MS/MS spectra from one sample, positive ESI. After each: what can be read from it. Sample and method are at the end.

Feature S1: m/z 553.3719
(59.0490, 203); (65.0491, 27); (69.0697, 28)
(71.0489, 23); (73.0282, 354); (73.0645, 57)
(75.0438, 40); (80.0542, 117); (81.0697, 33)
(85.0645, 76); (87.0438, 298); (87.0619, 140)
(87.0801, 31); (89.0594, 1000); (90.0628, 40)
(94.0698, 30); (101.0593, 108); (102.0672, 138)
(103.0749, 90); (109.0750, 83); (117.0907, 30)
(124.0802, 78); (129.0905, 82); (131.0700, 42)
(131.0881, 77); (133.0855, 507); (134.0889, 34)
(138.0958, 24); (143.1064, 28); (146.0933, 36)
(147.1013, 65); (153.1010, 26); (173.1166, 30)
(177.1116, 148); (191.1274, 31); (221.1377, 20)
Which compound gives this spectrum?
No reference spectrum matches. Formula candidates: C31H53O8+ 0.57. If C31H53O8+: fragments: 147.1013 C7H15O3+, 131.0700 C6H11O3+, 129.0905 C7H13O2+, 103.0749 C5H11O2+, 101.0593 C5H9O2+, 87.0438 C4H7O2+, 85.0645 C5H9O+, 75.0438 C3H7O2+, 73.0645 C4H9O+, 73.0282 C3H5O2+, 59.0490 C3H7O+. Elutes at 1551 s.

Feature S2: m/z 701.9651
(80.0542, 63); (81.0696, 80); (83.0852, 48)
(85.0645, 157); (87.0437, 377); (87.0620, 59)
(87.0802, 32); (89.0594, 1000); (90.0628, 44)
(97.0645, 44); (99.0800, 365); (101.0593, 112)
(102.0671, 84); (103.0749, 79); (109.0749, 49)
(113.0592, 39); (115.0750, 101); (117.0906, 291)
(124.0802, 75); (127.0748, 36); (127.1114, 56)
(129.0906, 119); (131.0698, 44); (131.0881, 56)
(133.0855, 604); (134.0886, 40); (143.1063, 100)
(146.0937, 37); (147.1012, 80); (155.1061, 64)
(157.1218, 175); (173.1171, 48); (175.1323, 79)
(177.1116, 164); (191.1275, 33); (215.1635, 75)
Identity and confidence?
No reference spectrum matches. Formula: undetermined. By mass alone: 157.1218 C9H17O2+, 155.1061 C9H15O2+, 147.1012 C7H15O3+, 143.1063 C8H15O2+, 129.0906 C7H13O2+, 127.1114 C8H15O+, 117.0906 C6H13O2+, 115.0750 C6H11O2+, 103.0749 C5H11O2+, 101.0593 C5H9O2+, 99.0800 C6H11O+, 89.0594 C4H9O2+, 87.0437 C4H7O2+, 85.0645 C5H9O+, 81.0696 C6H9+. Elutes at 1552 s.

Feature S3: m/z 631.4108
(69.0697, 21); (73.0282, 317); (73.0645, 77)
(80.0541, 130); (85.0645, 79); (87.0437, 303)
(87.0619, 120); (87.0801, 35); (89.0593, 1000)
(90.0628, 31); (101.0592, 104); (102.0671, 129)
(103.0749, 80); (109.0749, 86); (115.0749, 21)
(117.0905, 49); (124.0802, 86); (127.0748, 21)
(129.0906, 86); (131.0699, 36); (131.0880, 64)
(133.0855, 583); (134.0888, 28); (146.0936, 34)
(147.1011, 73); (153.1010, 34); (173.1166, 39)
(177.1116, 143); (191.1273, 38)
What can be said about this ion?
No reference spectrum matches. Formula: undetermined. By mass alone: 147.1011 C7H15O3+, 129.0906 C7H13O2+, 103.0749 C5H11O2+, 101.0592 C5H9O2+, 89.0593 C4H9O2+, 87.0437 C4H7O2+, 85.0645 C5H9O+, 73.0645 C4H9O+, 73.0282 C3H5O2+. Elutes at 1553 s.

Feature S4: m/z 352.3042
(57.0334, 23); (57.0697, 293) (C4H9+); (59.0489, 194) (C3H7O+)
(67.0539, 23); (69.0697, 45) (C5H9+); (71.0853, 279) (C5H11+)
(73.0281, 52) (C3H5O2+); (73.0645, 48) (C4H9O+); (74.0962, 20)
(81.0695, 33); (83.0851, 40) (C6H11+); (85.1008, 270) (C6H13+)
(87.0437, 372) (C4H7O2+); (88.0470, 30); (89.0593, 1000)
(90.0628, 41); (95.0851, 28); (97.1009, 21)
(98.9838, 23); (99.1164, 35); (101.0593, 873) (C5H9O2+)
(102.0627, 73); (107.0699, 81) (C4H11O3+); (115.0749, 123) (C6H11O2+)
(117.0906, 46) (C6H13O2+); (133.0854, 463); (135.1165, 20)
(141.1633, 33); (151.0959, 103) (C6H15O4+); (152.0992, 24)
(177.1115, 118); (195.1221, 307) (C8H19O5+ (loss of C10H23N)); (227.1998, 40)
(228.2031, 133); (282.8827, 25); (335.2781, 132) (C18H39O5+ (loss of NH3))
Identity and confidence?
Tentatively 2-[2-[2-(2-decoxyethoxy)ethoxy]ethoxy]ethanol, CCCCCCCCCCOCCOCCOCCOCCO or a related isomer (C18H38O5, [M+NH4]+). Class: Organooxygen compounds. Estimated probability 0.51. Elutes at 1554 s.

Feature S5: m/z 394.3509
(57.0697, 175) (C4H9+); (59.0490, 150) (C3H7O+); (69.0697, 40) (C5H9+)
(71.0853, 130) (C5H11+); (73.0281, 22); (74.0962, 214)
(75.0994, 25); (81.0697, 27); (85.1008, 106) (C6H13+)
(87.0437, 524) (C4H7O2+); (89.0594, 369); (95.0851, 25)
(97.1008, 20); (99.1164, 31); (101.0592, 55) (C5H9O2+)
(107.0700, 37); (109.1009, 32); (117.0907, 25)
(123.1163, 27); (133.0855, 226); (135.1163, 22)
(151.0961, 33); (177.1116, 46); (195.1221, 239) (C8H19O5+ (loss of C13H29N))
(199.1686, 66) (C12H23O2+ (loss of C9H25NO3)); (227.1999, 1000); (228.2033, 104)
(349.2928, 59) (C19H41O5+ (loss of C2H7N)); (368.2355, 34); (376.2448, 21)
(377.3248, 25)
Best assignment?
Ion formula probably C21H48NO5+. Estimated probability 0.84. Elutes at 1555 s.

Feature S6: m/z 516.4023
(59.0489, 308) (C3H7O+); (67.0540, 46) (C5H7+); (69.0696, 94) (C5H9+)
(73.0282, 337) (C3H5O2+); (73.0645, 45) (C4H9O+); (80.0542, 157)
(81.0694, 90) (C6H9+); (85.0645, 65) (C5H9O+); (87.0437, 251) (C4H7O2+)
(87.0619, 95); (87.0803, 48) (C5H11O+); (89.0594, 1000)
(93.0695, 53) (C7H9+); (95.0852, 68) (C7H11+); (101.0593, 106) (C5H9O2+)
(102.0672, 192); (103.0750, 66) (C5H11O2+); (105.0694, 43) (C8H9+)
(107.0851, 57) (C8H11+); (109.0749, 110); (109.1011, 102) (C8H13+)
(119.0852, 76) (C9H11+); (121.1009, 55) (C9H13+); (123.1164, 55) (C9H15+)
(124.0802, 65); (125.0957, 59) (C8H13O+); (129.0907, 67) (C7H13O2+)
(131.0883, 47); (133.0855, 465); (143.1062, 79) (C8H15O2+)
(147.1012, 88) (C7H15O3+); (159.1164, 46) (C12H15+); (167.0551, 66)
(177.1118, 139); (281.0504, 48); (299.0609, 205)
What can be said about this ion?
Ion formula probably C32H54NO4+. Estimated probability 0.68. Elutes at 1555 s.

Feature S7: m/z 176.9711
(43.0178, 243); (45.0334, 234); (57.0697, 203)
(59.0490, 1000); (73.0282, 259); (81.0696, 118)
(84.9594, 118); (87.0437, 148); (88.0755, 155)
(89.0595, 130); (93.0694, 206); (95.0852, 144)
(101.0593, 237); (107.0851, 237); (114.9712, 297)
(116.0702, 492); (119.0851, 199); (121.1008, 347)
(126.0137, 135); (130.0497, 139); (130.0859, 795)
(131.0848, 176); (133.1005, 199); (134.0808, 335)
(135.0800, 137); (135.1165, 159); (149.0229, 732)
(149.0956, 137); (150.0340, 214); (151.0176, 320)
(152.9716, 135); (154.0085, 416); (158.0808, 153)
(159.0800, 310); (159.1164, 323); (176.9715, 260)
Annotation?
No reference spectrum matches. Formula: undetermined. Elutes at 1555 s.

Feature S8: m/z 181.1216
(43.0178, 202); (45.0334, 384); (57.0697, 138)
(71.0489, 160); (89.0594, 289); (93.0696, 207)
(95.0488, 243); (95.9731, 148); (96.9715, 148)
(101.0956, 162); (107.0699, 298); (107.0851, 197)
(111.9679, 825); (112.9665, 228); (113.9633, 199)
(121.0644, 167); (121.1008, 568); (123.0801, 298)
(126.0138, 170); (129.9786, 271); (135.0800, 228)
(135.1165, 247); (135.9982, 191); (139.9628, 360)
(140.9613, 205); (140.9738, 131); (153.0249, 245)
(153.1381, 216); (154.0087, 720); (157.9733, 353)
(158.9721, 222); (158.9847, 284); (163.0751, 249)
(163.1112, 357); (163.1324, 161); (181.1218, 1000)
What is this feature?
C11H17O2+; most likely C11H16O2 as [M+H]+. No structure assigned. Elutes at 1556 s.

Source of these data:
Organism or sample type: Archangium primigenium
MS platform: Orbitrap Fusion
This injection: method: Orbitrap Fusion
Study: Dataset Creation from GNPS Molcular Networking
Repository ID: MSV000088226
